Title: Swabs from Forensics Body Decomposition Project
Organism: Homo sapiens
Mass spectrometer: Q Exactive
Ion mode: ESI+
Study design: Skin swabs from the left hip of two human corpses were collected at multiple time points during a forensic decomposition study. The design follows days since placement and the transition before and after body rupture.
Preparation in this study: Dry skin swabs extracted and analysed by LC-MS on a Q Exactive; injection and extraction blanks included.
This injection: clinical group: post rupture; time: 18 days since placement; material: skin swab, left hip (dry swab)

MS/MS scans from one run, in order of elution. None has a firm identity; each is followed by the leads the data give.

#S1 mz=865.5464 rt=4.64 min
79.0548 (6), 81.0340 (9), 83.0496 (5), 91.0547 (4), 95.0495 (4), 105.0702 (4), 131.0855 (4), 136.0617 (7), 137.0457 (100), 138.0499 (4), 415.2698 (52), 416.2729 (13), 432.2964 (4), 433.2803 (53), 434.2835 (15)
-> Low-mass fragments fit 81.0340 C5H5O+, 79.0548 C6H7+.

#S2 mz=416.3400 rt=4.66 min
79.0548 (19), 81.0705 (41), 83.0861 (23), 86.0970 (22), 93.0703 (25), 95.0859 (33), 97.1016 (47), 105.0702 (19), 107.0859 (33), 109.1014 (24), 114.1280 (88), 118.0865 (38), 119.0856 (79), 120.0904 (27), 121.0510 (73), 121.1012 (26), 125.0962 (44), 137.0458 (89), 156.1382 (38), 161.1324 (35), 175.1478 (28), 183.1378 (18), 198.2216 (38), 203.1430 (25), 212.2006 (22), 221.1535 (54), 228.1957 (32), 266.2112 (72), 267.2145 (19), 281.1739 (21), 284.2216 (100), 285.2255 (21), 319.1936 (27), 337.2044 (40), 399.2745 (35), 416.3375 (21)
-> Low-mass fragments fit 161.1324 C12H17+, 121.1012 C9H13+, 121.0510 C5H5N4+, 119.0856 C9H11+, 118.0865 C5H12NO2+, 114.1280 C7H16N+, 109.1014 C8H13+, 107.0859 C8H11+, 105.0702 C8H9+, 97.1016 C7H13+, 95.0859 C7H11+, 93.0703 C7H9+, 86.0970 C5H12N+, 83.0861 C6H11+, 81.0705 C6H9+, 79.0548 C6H7+. Possible markers: 86.0970 (leucine or isoleucine immonium).

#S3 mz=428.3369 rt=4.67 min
86.0969 (10) "C5H12N+", 208.1693 (6) "C13H22NO+", 226.1798 (45) "C13H24NO2+", 227.1832 (7), 272.1852 (100) "C14H26NO4+ (loss of C10H20O)", 273.1884 (19)
-> C24H46NO5+; most likely C24H45NO5 as [M+H]+. No structure assigned.

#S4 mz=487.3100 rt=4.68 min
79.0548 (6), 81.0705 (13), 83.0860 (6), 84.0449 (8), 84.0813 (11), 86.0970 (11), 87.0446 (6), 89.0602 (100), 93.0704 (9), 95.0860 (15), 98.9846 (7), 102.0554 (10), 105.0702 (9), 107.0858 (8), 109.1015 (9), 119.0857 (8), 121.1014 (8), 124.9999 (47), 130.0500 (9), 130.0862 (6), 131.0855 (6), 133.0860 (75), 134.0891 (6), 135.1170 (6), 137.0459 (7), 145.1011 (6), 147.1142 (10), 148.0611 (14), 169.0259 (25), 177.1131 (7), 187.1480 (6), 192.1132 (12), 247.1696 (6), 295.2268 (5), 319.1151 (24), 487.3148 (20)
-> Low-mass fragments fit 145.1011 C11H13+, 137.0459 C5H5N4O+, 135.1170 C10H15+, 131.0855 C10H11+, 130.0500 C5H8NO3+, 121.1014 C9H13+, 119.0857 C9H11+, 109.1015 C8H13+, 107.0858 C8H11+, 105.0702 C8H9+, 102.0554 C4H8NO2+, 95.0860 C7H11+, 93.0704 C7H9+, 89.0602 C4H9O2+, 87.0446 C4H7O2+, 86.0970 C5H12N+, 84.0813 C5H10N+, 84.0449 C4H6NO+, 83.0860 C6H11+, 81.0705 C6H9+, 79.0548 C6H7+. Possible markers: 89.0602 (polyethylene glycol unit).

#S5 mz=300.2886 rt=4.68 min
79.0548 (6) "C6H7+", 81.0704 (21) "C6H9+", 83.0860 (17) "C6H11+", 85.1017 (8) "C6H13+", 86.0969 (7) "C5H12N+", 88.1125 (19) "C5H14N+", 93.0703 (13) "C7H9+", 95.0859 (19) "C7H11+", 97.0652 (6) "C6H9O+", 97.1015 (12) "C7H13+", 107.0858 (15) "C8H11+ (loss of C10H27NO2)", 109.1014 (12) "C8H13+ (loss of C10H25NO2)", 111.0807 (6) "C7H11O+ (loss of C11H27NO)", 111.1171 (6) "C8H15+ (loss of C10H23NO2)", 117.0699 (7), 121.1013 (16) "C9H13+ (loss of C9H25NO2)", 123.1168 (6) "C9H15+ (loss of C9H23NO2)", 125.0962 (6) "C8H13O+ (loss of C10H25NO)", 131.0855 (7), 135.1167 (13) "C10H15+ (loss of C8H23NO2)", 139.1117 (7) "C9H15O+ (loss of C9H23NO)", 149.1323 (13) "C11H17+ (loss of C7H21NO2)", 153.1273 (6) "C10H17O+ (loss of C8H21NO)", 163.1479 (19) "C12H19+ (loss of C6H19NO2)", 166.1588 (20), 180.1742 (7), 181.1585 (6), 194.1535 (5), 212.1642 (62), 213.1675 (11), 226.1798 (19), 247.2415 (10) "C18H31+ (loss of 2 H2O + NH3)", 265.2522 (8) "C18H33O+ (loss of H2O + NH3)", 282.2423 (52), 283.2454 (12), 300.2890 (100) "C18H38NO2+ (precursor)"
-> Ion formula probably C18H38NO2+.

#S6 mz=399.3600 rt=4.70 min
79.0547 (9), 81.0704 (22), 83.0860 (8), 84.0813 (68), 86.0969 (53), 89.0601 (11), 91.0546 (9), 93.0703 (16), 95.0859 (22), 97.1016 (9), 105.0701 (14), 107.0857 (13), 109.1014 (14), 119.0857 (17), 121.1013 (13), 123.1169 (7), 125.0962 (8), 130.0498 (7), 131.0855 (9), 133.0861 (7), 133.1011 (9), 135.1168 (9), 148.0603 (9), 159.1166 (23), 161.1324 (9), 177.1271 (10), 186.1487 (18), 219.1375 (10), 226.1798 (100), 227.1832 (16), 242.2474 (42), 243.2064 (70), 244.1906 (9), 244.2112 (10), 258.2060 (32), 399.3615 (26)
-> Low-mass fragments fit 161.1324 C12H17+, 159.1166 C12H15+, 135.1168 C10H15+, 131.0855 C10H11+, 130.0498 C5H8NO3+, 123.1169 C9H15+, 121.1013 C9H13+, 119.0857 C9H11+, 109.1014 C8H13+, 107.0857 C8H11+, 105.0701 C8H9+, 97.1016 C7H13+, 95.0859 C7H11+, 93.0703 C7H9+, 91.0546 C7H7+, 89.0601 C4H9O2+, 86.0969 C5H12N+, 84.0813 C5H10N+, 83.0860 C6H11+, 81.0704 C6H9+, 79.0547 C6H7+. Possible markers: 86.0969 (leucine or isoleucine immonium), 84.0813 (lysine or pipecolate immonium).

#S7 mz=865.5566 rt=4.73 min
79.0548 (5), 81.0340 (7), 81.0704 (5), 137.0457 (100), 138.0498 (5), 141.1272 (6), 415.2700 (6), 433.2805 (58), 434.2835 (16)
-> The ion at 433.2805 would be the monomer if this is a proton-bound dimer. Low-mass fragments fit 81.0340 C5H5O+, 79.0548 C6H7+.

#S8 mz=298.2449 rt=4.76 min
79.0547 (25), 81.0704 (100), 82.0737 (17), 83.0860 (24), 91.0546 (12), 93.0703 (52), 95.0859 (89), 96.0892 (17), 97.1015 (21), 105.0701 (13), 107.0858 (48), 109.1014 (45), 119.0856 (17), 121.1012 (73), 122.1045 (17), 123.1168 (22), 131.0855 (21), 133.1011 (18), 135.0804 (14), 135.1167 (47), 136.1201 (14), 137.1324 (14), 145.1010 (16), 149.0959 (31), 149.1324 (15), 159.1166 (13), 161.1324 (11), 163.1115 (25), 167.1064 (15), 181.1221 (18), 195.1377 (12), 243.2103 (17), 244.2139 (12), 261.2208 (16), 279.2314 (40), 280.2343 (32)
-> Ion formula probably C18H33O3+. What was isolated is the M+1 isotope of that ion.
